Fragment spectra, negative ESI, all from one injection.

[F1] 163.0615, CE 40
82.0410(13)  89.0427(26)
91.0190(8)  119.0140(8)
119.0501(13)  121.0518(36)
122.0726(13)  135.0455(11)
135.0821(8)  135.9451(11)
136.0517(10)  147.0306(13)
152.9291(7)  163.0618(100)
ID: Neutral losses: HCN to 136.0517, C2H2O to 121.0518. RT 13 s.

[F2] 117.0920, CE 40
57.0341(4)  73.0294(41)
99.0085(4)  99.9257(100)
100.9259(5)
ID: Assigned ions: 73.0294 C3H5O2-, 57.0341 C3H5O-. Likely formula C6H14O2 ([M-H]-, ion C6H13O2-). The spectrum may be mixed. RT 10 s.

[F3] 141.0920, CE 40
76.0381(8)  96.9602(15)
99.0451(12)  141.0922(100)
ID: Neutral losses: C3H6 to 99.0451. Likely formula C8H14O2 ([M-H]-, ion C8H13O2-). The spectrum may be mixed. RT 8 s.

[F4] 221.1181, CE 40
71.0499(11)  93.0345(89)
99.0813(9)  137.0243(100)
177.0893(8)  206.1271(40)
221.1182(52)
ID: Fragment formulas: 137.0243 C7H5O3-, 99.0813 C6H11O-, 93.0345 C6H5O-, 71.0499 C4H7O-. [M-H]- of C13H18O3; a weak lead is Hexyl salicylate, CCCCCCOC(=O)c1ccccc1O or something close to it. Class: Benzene and substituted derivatives. The spectrum may be mixed. RT 11 s.
Chance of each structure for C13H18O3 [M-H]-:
Hexyl salicylate, CCCCCCOC(=O)c1ccccc1O 39%
other 61%

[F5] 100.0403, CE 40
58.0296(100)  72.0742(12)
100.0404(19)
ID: Neutral losses: C2H2O to 58.0296. Likely formula C4H7NO2 ([M-H]-, ion C4H6NO2-). This scan alone may not settle the call. RT 11 s.
Chance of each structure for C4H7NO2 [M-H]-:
C=C(O)CC(N)=O (in silico) 9%
Acetoacetamide, CC(=O)CC(N)=O 7%
other 84%

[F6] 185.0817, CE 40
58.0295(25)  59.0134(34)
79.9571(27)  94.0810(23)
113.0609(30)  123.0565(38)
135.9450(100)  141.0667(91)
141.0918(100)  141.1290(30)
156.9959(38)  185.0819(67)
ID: Neutral losses: CO2 to 141.0918. Fragments: 141.0918 C8H13O2-, 113.0609 C6H9O2-, 59.0134 C2H3O2-. Tentative composition C9H13O4-. The spectrum may be mixed. RT 11 s.

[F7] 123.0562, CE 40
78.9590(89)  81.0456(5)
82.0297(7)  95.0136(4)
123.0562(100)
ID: Fragments: 82.0297 C4H4NO-, 81.0456 C4H5N2-. Likely formula C6H8N2O ([M-H]-, ion C6H7N2O-). The spectrum may be mixed. RT 15 s.

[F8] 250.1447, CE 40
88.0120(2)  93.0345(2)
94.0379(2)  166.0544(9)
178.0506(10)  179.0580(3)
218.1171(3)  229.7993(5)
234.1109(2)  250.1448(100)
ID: Tentative composition C14H20NO3-. This spectrum alone may not be enough to confirm it. RT 15 s.

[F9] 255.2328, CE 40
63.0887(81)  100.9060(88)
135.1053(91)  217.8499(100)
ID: Composition C16H31O2-; not identified further. Much of the strong signal is not assigned to this ion. RT 13 s.

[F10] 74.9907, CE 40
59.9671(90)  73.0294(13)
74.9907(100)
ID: Likely formula C2H4OS ([M-H]-, ion C2H3OS-). The spectrum may be mixed. RT 8 s.
Chance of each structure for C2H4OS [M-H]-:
Thioacetic acid, CC(=O)S 43%
other 57%

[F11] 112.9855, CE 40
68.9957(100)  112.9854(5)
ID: Neutral losses: CO2 to 68.9957. [M-H]- of C2HF3O2; a weak lead is Trifluoroacetic acid, O=C(O)C(F)(F)F or something close to it. RT 13 s.
Chance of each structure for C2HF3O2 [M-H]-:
Trifluoroacetic acid, O=C(O)C(F)(F)F 49%
other 51%

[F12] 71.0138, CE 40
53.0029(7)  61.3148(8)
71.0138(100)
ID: Neutral losses: H2O to 53.0029. Composition C3H3O2-; not identified further. May be an in-source fragment. RT 10 s.

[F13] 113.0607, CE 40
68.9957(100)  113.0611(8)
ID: Likely formula C6H10O2 ([M-H]-, ion C6H9O2-). Much of the strong signal is not assigned to this ion. The spectrum may be mixed. RT 9 s.

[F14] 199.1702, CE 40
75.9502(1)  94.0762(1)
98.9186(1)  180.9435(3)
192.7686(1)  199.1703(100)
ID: Composition C12H23O2-; not identified further. RT 12 s.

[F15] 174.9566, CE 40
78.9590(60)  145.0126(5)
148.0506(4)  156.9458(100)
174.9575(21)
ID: Neutral losses: H2O to 156.9458. Peaks explained: 156.9458 CH3O5P2-, 78.9590 O3P-. [M-H]- of CH6O6P2; a weak lead is Medronic acid, O=P(O)(O)CP(=O)(O)O or something close to it. Class: Organic phosphonic acids and derivatives. RT 9 s.
Chance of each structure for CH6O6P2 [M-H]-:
Medronic acid, O=P(O)(O)CP(=O)(O)O 46%
[hydroxy(hydroxymethyl)phosphoryl]phosphonic acid, O=P(O)(O)P(=O)(O)CO 4%
other 50%

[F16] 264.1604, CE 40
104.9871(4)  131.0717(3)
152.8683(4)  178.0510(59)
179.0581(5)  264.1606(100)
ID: Likely formula C15H23NO3 ([M-H]-, ion C15H22NO3-). RT 9 s.

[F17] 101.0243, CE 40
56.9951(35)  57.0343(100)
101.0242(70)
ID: Neutral losses: CO2 to 57.0343. Composition C4H5O3-; not identified further. This scan alone may not settle the call. The spectrum may be mixed. RT 14 s.

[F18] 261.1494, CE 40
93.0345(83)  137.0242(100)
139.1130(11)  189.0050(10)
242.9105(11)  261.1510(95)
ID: Peaks explained: 139.1130 C9H15O-, 137.0242 C7H5O3-, 93.0345 C6H5O-. [M-H]- of C16H22O3; a weak lead is Homosalate, CC1CC(OC(=O)c2ccccc2O)CC(C)(C)C1 or something close to it. Class: Benzene and substituted derivatives. RT 16 s.
Chance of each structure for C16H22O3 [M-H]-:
Homosalate, CC1CC(OC(=O)c2ccccc2O)CC(C)(C)C1 46%
other 54%

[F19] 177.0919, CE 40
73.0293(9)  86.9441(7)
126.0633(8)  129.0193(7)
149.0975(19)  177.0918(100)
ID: Neutral losses: CO to 149.0975. Fragment formulas: 149.0975 C10H13O-, 73.0293 C3H5O2-. Likely formula C11H14O2 ([M-H]-, ion C11H13O2-). RT 11 s.

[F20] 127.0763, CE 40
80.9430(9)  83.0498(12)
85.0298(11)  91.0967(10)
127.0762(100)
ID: Neutral losses: C3H6 to 85.0298. Fragments: 85.0298 C4H5O2-, 83.0498 C5H7O-. Likely formula C7H12O2 ([M-H]-, ion C7H11O2-). The spectrum may be mixed. RT 8 s.
Chance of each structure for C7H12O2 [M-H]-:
2-heptenoic acid, CCCCC=CC(=O)O 18%
Cyclohexanecarboxylic acid, O=C(O)C1CCCCC1 17%
3-Methyl-2-hexenoic acid, CCCC(C)=CC(=O)O 6%
other 59%

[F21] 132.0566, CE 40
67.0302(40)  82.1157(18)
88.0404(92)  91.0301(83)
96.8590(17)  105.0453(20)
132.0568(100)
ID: Assigned ions: 105.0453 C6H5N2-, 91.0301 C5H3N2-, 67.0302 C3H3N2-. Likely formula C7H7N3 ([M-H]-, ion C7H6N3-). The spectrum may be mixed. RT 9 s.

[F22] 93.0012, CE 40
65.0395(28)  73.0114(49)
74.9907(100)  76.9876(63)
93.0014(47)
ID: Neutral losses: H2O to 74.9907. Tentative composition C2H5O2S-. Another ion of the same compound would help confirm this. The spectrum may be mixed. RT 13 s.

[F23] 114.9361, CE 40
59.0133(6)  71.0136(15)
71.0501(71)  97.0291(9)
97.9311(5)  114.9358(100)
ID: No confident match or formula. The spectrum may be mixed. RT 11 s.

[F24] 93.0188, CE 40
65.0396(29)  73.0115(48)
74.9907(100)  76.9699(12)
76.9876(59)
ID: Neutral losses: HF to 73.0115. The spectrum may be mixed. RT 10 s.

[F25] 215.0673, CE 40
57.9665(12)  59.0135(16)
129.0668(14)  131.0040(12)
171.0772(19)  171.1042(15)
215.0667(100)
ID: Neutral losses: CO2 to 171.0772, C3H2O3 to 129.0668. Main product ions: 171.0772 C7H11N2O3-, 129.0668 C5H9N2O2-, 59.0135 C2H3O2-. Tentative composition C8H11N2O5-. RT 11 s.

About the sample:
Acquired on: Thermo Q Exactive HF-X Orbitrap
Run details: run type: pooled QC; method: data-dependent MS/MS, negative mode; chromatography: HILIC; SeQuant ZIC- pHILIC (150 x 2.1mm,5um); material: Brain
Study: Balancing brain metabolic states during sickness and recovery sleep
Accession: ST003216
